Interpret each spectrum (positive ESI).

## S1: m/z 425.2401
70.0661 19 C4H8N+
72.0817 10 C4H10N+
84.0816 9 C5H10N+
86.0972 6 C5H12N+
116.0712 7 C5H10NO2+
148.1125 100 C10H14N+
192.1027 14 C11H14NO2+
213.1241 23 C10H17N2O3+
217.1344 6 C13H17N2O+
235.1449 22 C13H19N2O2+
253.1556 24 C13H21N2O3+
261.1243 17 C14H17N2O3+
279.1348 14 C14H19N2O4+
297.1456 53 C14H21N2O5+
ID: Likely formula C20H32N4O6 ([M+H]+, ion C20H33N4O6+). A better scan would help confirm this. Estimated probability 0.91. RT = 9.5 min

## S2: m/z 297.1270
56.0505 36 C3H6N+
61.0116 11 C2H5S+
70.0661 5 C4H8N+
74.0610 4 C3H8NO+
84.0816 14 C5H10N+
86.0972 4
91.0548 4
104.0535 100 C4H10NS+
120.0814 22 C8H10N+
139.0507 29 C6H7N2O2+
166.0868 15 C9H12NO2+
180.0523 13
249.1236 6 C13H17N2O3+
252.1028 36
ID: [M+H]+ of C14H20N2O3S; probably H-Met-Phe-OH, CSCCC(N)C(=O)NC(Cc1ccccc1)C(=O)O or a near isomer. Likely class: Carboxylic acids and derivatives. Estimated probability 0.90. RT = 9.5 min.
Possible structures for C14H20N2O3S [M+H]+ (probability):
  H-Met-Phe-OH, CSCCC(N)C(=O)NC(Cc1ccccc1)C(=O)O (90%)
  other (10%)

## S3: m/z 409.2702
70.0660 100 C4H8N+
72.0816 19 C4H10N+
86.0972 20 C5H12N+
87.0924 38 C4H11N2+
88.0764 25 C4H10NO+
223.1486 19 C17H19+
241.1593 30
245.0963 21
251.1434 31
269.1544 55
326.2125 32 C21H28NO2+
355.2387 44 C22H31N2O2+
373.2504 31 C22H33N2O3+
391.2609 28 C22H35N2O4+
ID: Likely formula C22H36N2O5 ([M+H]+, ion C22H37N2O5+). A better scan would help confirm this. Estimated probability 0.74. RT = 9.6 min

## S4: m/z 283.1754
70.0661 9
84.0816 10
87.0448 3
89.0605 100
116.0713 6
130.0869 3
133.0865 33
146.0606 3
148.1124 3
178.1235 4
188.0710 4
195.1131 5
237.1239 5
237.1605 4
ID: Fragments with one fitting formula: 116.0713 C5H10NO2+, 89.0605 C4H9O2+, 84.0816 C5H10N+, 70.0661 C4H8N+. Possible markers: 89.0605 (polyethylene glycol unit). No confident formula. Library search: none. RT = 9.6 min

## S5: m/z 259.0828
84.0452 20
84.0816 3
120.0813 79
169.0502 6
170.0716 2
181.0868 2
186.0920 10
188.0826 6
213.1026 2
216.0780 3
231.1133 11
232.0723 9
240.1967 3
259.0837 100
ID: Neutral losses: HCN to 232.0723. Fragments with one fitting formula: 120.0813 C8H10N+, 84.0452 C4H6NO+. Possible markers: 120.0813 (phenylalanine immonium), 84.0452 (glutamate or glutamine fragment). Formula candidates: C12H11N4O3+ (score 0.17, explains 65%). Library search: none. RT = 9.6 min

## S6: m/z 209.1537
107.0862 27 C8H11+
109.0655 29 C7H9O+
121.1018 29 C9H13+
131.0861 29 C10H11+
133.1018 50 C10H13+
149.0967 48 C10H13O+
151.1124 39 C10H15O+
163.0591 100
163.1122 24 C11H15O+
167.1437 54 C11H19O+
173.1332 34 C13H17+
191.1070 32
191.1437 24 C13H19O+
209.1544 33 precursor
ID: The ion is C13H21O2+. Estimated probability 1.00. RT = 9.6 min

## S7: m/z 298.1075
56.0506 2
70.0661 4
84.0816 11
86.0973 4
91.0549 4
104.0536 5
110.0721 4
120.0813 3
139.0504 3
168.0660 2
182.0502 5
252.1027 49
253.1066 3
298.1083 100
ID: Neutral losses: CH2O2 to 252.1027. Fragments with one fitting formula: 139.0504 C6H7N2O2+, 120.0813 C8H10N+, 91.0549 C7H7+, 86.0973 C5H12N+, 84.0816 C5H10N+, 70.0661 C4H8N+, 56.0506 C3H6N+. Possible markers: 84.0816 (lysine or pipecolate immonium). Formula candidates: C9H20N3O6S+ (score 0.26, explains 80%). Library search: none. RT = 9.6 min

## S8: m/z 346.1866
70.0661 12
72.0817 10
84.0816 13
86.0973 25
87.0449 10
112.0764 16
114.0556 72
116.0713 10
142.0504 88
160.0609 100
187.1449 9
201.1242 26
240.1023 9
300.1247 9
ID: Fragments with one fitting formula: 142.0504 C6H8NO3+, 116.0713 C5H10NO2+, 114.0556 C5H8NO2+, 112.0764 C6H10NO+, 87.0449 C4H7O2+, 86.0973 C5H12N+, 84.0816 C5H10N+, 72.0817 C4H10N+, 70.0661 C4H8N+. Possible markers: 86.0973 (leucine or isoleucine immonium). No confident formula. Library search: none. RT = 9.6 min

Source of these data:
Organism or sample type: Mus musculus
MS platform: Q-Exactive
Study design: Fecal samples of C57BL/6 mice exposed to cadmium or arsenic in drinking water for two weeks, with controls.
Sample: medium: drinking water; strain: C57BL/6; method: nanoLC Q-Exactive positive DDA; time: 2 weeks exposure; material: feces
Dataset: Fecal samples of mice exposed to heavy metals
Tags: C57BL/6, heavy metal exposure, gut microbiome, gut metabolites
